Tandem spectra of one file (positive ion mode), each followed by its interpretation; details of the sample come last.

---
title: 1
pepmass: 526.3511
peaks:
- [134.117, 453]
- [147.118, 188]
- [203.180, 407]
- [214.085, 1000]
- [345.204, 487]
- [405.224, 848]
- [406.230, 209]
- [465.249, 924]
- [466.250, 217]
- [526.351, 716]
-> By mass alone: 134.117 C6H16NO2+. Formula: undetermined. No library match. RT 349 s.

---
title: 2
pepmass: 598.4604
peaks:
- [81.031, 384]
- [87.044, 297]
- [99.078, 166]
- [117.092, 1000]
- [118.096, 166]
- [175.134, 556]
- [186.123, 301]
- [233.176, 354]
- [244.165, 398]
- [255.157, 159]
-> By mass alone: 117.092 C6H13O2+, 87.044 C4H7O2+. Formula: undetermined. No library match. RT 547 s.

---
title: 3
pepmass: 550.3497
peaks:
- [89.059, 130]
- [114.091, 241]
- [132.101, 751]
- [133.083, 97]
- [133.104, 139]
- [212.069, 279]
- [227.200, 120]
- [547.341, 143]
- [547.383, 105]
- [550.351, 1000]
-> Ion formula probably C27H53NO8P+. Likely class: Glycerophospholipids. RT 359 s.
Peaks:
- m/z 550.351 C27H53NO8P+ (precursor)
- m/z 227.200 C14H27O2+
- m/z 212.069 C6H15NO5P+
- m/z 132.101 C6H14NO2+
- m/z 114.091 C6H12NO+
Candidates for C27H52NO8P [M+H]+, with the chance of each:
- CCCCCCCCC=CCCCCCCCC(=O)OCC(O)COP(=O)(O)OCCNC(=O)CCC, p=23%
- none of these, p=77%

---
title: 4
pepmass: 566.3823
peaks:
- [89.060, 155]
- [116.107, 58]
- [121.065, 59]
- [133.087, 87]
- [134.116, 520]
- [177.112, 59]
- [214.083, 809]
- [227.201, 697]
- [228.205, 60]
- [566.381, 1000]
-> By mass alone: 134.116 C6H16NO2+, 116.107 C6H14NO+, 89.060 C4H9O2+. Often a marker: 89.060 (polyethylene glycol unit); isomers are possible. Formula: undetermined. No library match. RT 376 s.

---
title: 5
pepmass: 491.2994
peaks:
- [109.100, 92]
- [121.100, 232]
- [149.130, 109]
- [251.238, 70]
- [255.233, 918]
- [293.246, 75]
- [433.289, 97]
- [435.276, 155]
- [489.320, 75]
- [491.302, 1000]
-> Formula: undetermined. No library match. RT 414 s.

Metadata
Organism or sample type: Homo sapiens
MS platform: maXis
Study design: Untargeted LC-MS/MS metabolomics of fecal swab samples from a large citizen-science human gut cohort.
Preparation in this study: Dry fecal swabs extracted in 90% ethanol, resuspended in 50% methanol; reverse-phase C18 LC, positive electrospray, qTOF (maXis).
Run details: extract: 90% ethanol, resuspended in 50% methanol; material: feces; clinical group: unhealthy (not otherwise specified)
Study: AmericanGut3K dataset
Accession: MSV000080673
